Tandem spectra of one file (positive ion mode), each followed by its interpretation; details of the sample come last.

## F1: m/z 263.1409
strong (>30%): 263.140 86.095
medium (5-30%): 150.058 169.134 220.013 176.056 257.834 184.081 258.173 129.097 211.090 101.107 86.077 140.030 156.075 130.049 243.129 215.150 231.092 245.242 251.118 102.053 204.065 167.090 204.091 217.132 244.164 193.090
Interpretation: Tentative composition C11H23N2O3S+. This scan alone may not settle the call. Retention time: 1.3 min.

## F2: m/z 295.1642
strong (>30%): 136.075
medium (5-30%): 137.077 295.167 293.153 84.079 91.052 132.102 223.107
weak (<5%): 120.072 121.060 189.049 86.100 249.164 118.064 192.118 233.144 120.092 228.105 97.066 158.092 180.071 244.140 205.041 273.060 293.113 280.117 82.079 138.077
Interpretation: [M+H]+ of C15H22N2O4; a weak lead is H-Tyr-Leu-OH, CC(C)CC(NC(=O)C(N)Cc1ccc(O)cc1)C(=O)O or something close to it. Likely class: Carboxylic acids and derivatives. Retention time: 1.4 min.
Possible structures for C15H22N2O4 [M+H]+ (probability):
  H-Tyr-Ile-OH, CCC(C)C(NC(=O)C(N)Cc1ccc(O)cc1)C(=O)O: 0.14
  H-Tyr-Leu-OH, CC(C)CC(NC(=O)C(N)Cc1ccc(O)cc1)C(=O)O: 0.09
  not listed: 0.77
Assigned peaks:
  223.107 C11H15N2O3+
  136.075 C8H10NO+
  132.102 C6H14NO2+
  121.060 C3H9N2O3+
  118.064 C8H8N+

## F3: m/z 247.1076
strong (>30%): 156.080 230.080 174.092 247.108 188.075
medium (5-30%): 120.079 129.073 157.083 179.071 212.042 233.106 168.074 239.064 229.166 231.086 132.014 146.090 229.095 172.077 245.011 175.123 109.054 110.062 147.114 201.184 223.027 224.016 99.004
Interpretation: Ion C13H15N2O3+, likely [M+H]+ of C13H14N2O3; structure open. Retention time: 1.4 min.

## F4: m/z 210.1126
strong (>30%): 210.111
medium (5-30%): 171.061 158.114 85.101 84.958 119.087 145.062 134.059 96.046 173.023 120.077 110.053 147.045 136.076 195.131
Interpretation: Ion C11H16NO3+, likely [M+H]+ of C11H15NO3; structure open. Retention time: 1.5 min.

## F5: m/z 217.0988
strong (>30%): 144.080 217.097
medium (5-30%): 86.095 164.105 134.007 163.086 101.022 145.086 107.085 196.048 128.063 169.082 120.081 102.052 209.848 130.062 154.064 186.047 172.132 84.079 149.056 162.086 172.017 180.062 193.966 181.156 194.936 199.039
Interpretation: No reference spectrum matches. Formula: undetermined. Low-mass fragments fit 120.081 C8H10N+, 107.085 C8H11+, 86.095 C5H12N+, 84.079 C5H10N+. Possible markers: 86.095 (leucine or isoleucine immonium). Retention time: 1.5 min.

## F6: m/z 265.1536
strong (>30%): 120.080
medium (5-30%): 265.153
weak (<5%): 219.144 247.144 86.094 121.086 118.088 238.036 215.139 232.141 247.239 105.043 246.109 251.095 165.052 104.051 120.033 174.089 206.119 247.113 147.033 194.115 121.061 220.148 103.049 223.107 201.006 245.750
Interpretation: Ion C14H21N2O3+, likely [M+H]+ of C14H20N2O3; structure open. This scan alone may not settle the call. Retention time: 1.6 min.
Assigned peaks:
  265.153 precursor
  247.144 C14H19N2O2+
  120.080 C8H10N+

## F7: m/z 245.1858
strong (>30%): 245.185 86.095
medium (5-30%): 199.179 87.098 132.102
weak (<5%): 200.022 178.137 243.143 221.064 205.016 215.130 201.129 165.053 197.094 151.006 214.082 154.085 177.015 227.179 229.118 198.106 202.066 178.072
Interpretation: Ion formula C12H25N2O3+; adduct and structure open. This scan alone may not settle the call. Retention time: 1.7 min.

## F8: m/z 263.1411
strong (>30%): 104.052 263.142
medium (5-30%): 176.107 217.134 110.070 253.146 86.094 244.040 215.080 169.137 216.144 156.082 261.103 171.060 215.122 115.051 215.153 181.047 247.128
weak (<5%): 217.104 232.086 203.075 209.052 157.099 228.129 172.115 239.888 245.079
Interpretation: Tentative composition C11H23N2O3S+. Likely class: Carboxylic acids and derivatives. Retention time: 1.8 min.
Possible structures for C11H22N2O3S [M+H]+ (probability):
  methionylisoleucine, CCC(C)C(NC(=O)C(N)CCSC)C(=O)O: 0.35
  Met-Leu, CSCCC(N)C(=O)NC(CC(C)C)C(=O)O: 0.08
  not listed: 0.57
Assigned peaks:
  263.142 precursor
  176.107 C11H14NO+
  115.051 C4H7N2O2+
  104.052 C4H10NS+

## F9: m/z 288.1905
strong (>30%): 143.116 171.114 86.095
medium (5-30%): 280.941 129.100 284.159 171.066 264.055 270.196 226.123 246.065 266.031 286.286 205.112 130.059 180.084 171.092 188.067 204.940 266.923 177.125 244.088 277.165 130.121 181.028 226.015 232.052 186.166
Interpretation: Tentative composition C13H26N3O4+. This scan alone may not settle the call. Some main peaks are unassigned, so the spectrum may be mixed. Retention time: 2.0 min.

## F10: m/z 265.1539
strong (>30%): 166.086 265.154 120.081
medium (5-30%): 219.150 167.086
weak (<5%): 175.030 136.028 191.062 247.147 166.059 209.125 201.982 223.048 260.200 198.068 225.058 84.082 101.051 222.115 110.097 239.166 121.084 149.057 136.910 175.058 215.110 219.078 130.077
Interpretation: Ion C14H21N2O3+, likely [M+H]+ of C14H20N2O3; structure open. This scan alone may not settle the call. Retention time: 2.0 min.
Possible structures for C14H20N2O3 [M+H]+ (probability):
  Valylphenylalanine, CC(C)C(N)C(=O)NC(Cc1ccccc1)C(=O)O: 0.30
  2-(5-aminopentanoylamino)-3-phenylpropanoic acid, NCCCCC(=O)NC(Cc1ccccc1)C(=O)O: 0.06
  Phenamide, CC(C)(N)CC(=O)NC(Cc1ccccc1)C(=O)O: 0.04
  2-(butan-2-ylcarbamoylamino)-3-phenylpropanoic acid, CCC(C)NC(=O)NC(Cc1ccccc1)C(=O)O: 0.04
  2-[2-(aminomethyl)butanoylamino]-3-phenylpropanoic acid, CCC(CN)C(=O)NC(Cc1ccccc1)C(=O)O: 0.03
  not listed: 0.53
Assigned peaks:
  265.154 precursor
  167.086 C13H11+
  166.086 C9H12NO2+
  120.081 C8H10N+

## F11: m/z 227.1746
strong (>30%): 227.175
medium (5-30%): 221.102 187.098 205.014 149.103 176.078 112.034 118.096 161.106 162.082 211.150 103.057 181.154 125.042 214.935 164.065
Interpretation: Tentative composition C12H23N2O2+. This scan alone may not settle the call. Retention time: 2.0 min.

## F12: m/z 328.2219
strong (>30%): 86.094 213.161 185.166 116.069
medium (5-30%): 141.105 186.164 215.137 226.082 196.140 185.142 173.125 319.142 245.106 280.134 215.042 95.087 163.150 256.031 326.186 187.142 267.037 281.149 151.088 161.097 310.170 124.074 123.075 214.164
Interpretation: Ion formula C16H30N3O4+; adduct and structure open. This scan alone may not settle the call. Some main peaks are unassigned, so the spectrum may be mixed. Retention time: 2.1 min.

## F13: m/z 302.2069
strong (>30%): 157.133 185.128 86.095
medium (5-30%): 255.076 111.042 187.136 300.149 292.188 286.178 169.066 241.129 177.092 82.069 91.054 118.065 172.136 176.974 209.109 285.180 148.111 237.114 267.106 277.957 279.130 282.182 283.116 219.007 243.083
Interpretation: Tentative composition C14H28N3O4+. Retention time: 2.1 min.
Possible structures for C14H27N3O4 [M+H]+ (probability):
  Leu-Ala-Val, CC(C)CC(N)C(=O)NC(C)C(=O)NC(C(=O)O)C(C)C: 0.06
  Ile-Ala-Val, CCC(C)C(N)C(=O)NC(C)C(=O)NC(C(=O)O)C(C)C: 0.06
  Ala-Leu-Val, CC(C)CC(NC(=O)C(C)N)C(=O)NC(C(=O)O)C(C)C: 0.05
  Ala-Ile-Val, CCC(C)C(NC(=O)C(C)N)C(=O)NC(C(=O)O)C(C)C: 0.05
  not listed: 0.78
Assigned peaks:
  285.180 C14H25N2O4+
  241.129 C12H19NO4+•
  185.128 C9H17N2O2+
  157.133 C8H17N2O+
  148.111 C10H14N+
  118.065 C8H8N+
  111.042 C4H5N3O+•
  91.054 C7H7+

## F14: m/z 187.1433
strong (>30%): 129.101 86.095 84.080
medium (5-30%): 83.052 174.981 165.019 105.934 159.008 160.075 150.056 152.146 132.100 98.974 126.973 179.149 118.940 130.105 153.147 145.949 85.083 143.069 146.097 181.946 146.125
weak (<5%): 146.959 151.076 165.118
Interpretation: Ion C9H19N2O2+, likely [M+H]+ of C9H18N2O2; structure open. This scan alone may not settle the call. Retention time: 2.1 min.
Assigned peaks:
  129.101 C6H13N2O+
  86.095 C5H12N+
  84.080 C5H10N+

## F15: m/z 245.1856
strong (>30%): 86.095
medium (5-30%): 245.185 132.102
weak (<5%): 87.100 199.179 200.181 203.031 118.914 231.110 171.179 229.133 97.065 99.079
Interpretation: [M+H]+ of C12H24N2O3; a weak lead is H-Leu-Ile-OH, CCC(C)C(NC(=O)C(N)CC(C)C)C(=O)O or something close to it. Likely class: Carboxylic acids and derivatives. Retention time: 2.1 min.
Possible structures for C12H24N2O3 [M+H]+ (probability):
  Isoleucylisoleucine, CCC(C)C(N)C(=O)NC(C(=O)O)C(C)CC: 0.06
  Leucylleucine, CC(C)CC(N)C(=O)NC(CC(C)C)C(=O)O: 0.05
  H-Leu-Ile-OH, CCC(C)C(NC(=O)C(N)CC(C)C)C(=O)O: 0.05
  H-Ile-Leu-OH, CCC(C)C(N)C(=O)NC(CC(C)C)C(=O)O: 0.04
  not listed: 0.80
Assigned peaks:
  245.185 precursor
  132.102 C6H14NO2+
  86.095 C5H12N+

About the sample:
Species: Homo sapiens
Mass spectrometer: maXis
This injection: method: reverse phase C18, ESI positive, maXis II; clinical group: healthy; material: feces; extract: methanol-water (1:1)
Data set: twin study
Tags: fecal, NAFLD, twins
Accession: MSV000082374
